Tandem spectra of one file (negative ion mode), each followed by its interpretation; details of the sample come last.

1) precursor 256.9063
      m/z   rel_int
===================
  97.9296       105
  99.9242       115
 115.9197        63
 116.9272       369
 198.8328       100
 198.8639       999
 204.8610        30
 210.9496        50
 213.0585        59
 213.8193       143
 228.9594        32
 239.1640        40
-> Reads as inorganic or metal-containing ion. The spectrum may be mixed. Retention 1.3 min. CE 25.

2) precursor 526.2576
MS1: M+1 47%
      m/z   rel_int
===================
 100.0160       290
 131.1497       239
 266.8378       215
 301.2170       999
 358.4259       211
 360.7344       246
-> Best ion formula, uncertain: C26H41NO8P-. Retention 1.3 min. CE 25.
Peaks: m/z 301.2170 C20H29O2-

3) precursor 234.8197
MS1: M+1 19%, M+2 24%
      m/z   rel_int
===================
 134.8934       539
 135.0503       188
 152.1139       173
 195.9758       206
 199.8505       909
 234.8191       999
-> Reads as inorganic or metal-containing ion. Retention 1.3 min. CE 25.

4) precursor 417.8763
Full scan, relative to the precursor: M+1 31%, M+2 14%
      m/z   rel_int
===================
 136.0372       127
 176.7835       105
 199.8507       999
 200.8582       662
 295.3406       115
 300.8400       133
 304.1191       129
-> Reads as inorganic or metal-containing ion. Retention 1.3 min. CE 25.

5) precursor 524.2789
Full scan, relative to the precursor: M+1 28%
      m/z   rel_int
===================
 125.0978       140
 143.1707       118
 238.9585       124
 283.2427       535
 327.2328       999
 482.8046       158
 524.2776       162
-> Tentatively the lipid LPE 22:6 (C27H44NO7P, [M-H]-). Retention 1.3 min. CE 25.
Peaks: m/z 524.2776 C27H43NO7P- precursor; m/z 327.2328 C22H31O2-; m/z 283.2427 C21H31-; m/z 125.0978 C8H13O-

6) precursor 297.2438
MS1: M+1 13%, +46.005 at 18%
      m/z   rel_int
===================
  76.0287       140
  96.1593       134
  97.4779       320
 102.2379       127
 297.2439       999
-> Best ion formula, uncertain: C18H33O3-. A better scan would help confirm this. Retention 1.3 min. CE 25.

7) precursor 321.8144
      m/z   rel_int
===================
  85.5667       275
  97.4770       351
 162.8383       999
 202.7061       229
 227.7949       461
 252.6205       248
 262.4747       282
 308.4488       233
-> Reads as inorganic or metal-containing ion. A better scan would help confirm this. Retention 1.3 min. CE 25.

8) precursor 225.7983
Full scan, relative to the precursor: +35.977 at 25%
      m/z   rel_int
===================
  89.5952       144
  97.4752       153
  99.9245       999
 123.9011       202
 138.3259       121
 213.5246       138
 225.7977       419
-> Reads as inorganic or metal-containing ion. A better scan would help confirm this. Retention 1.3 min. CE 25.

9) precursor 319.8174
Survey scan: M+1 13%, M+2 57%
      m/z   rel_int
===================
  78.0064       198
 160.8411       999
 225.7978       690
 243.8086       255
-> Reads as inorganic or metal-containing ion. Retention 1.4 min. CE 25.

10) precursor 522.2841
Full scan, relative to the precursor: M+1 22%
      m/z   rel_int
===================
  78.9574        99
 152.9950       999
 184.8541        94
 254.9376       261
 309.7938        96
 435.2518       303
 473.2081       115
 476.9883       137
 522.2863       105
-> Likely the lipid LPS 18:1 (C24H46NO9P, [M-H]-). A better scan would help confirm this. Retention 1.4 min. CE 25.
Peaks: m/z 522.2863 C24H45NO9P- precursor; m/z 435.2518 C21H40O7P- (C3H5NO2 lost); m/z 152.9950 C3H6O5P-

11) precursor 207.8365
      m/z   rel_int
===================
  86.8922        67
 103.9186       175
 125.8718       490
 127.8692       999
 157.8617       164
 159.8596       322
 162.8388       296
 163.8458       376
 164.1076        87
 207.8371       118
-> Reads as inorganic or metal-containing ion. Retention 1.4 min. CE 25.

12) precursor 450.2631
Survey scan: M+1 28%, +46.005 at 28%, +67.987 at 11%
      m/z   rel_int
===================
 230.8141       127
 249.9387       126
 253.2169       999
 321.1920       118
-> Likely the lipid LPE 16:1 (C21H42NO7P, [M-H]-). Retention 1.4 min. CE 25.
Peaks: m/z 253.2169 C16H29O2-

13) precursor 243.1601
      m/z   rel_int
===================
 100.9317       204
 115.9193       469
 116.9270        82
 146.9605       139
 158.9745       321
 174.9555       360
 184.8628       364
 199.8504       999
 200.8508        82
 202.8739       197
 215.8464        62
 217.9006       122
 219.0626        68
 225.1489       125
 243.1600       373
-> Reads as inorganic or metal-containing ion. The spectrum may be mixed. Retention 1.4 min. CE 25.

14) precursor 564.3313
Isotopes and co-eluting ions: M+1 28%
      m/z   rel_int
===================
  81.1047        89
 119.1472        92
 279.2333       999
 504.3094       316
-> Tentatively the lipid LPC 18:2 (C26H50NO7P, [M+HCOO]-). Retention 1.4 min. CE 25.
Peaks: m/z 504.3094 C25H47NO7P- (C2H4O2 lost); m/z 279.2333 C18H31O2-

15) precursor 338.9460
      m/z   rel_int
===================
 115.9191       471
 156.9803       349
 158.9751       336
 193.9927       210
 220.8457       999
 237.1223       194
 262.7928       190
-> Reads as inorganic or metal-containing ion. The spectrum may be mixed. Retention 1.4 min. CE 25.

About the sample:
Source: Homo sapiens
Mass spectrometer: Thermo Q Exactive Orbitrap
Study design: Targeted lipidomics of RCC4 clear cell renal carcinoma cells comparing STBD1 knockdown with control shRNA cells. The study asks how STBD1 affects lipid composition and lipid droplet metabolism. Runs were acquired in positive and negative ion mode, with pooled QC runs.
Preparation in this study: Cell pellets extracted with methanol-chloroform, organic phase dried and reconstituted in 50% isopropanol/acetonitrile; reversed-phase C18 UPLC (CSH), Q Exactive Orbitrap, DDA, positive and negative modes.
Sample: material: renal cancer cells; strain: RCC4; extract: methanol-chloroform lipid extraction; medium: DMEM with 10% fetal bovine serum; method: negative ion mode; genotype: STBD1 knockdown (shSTBD1)
Data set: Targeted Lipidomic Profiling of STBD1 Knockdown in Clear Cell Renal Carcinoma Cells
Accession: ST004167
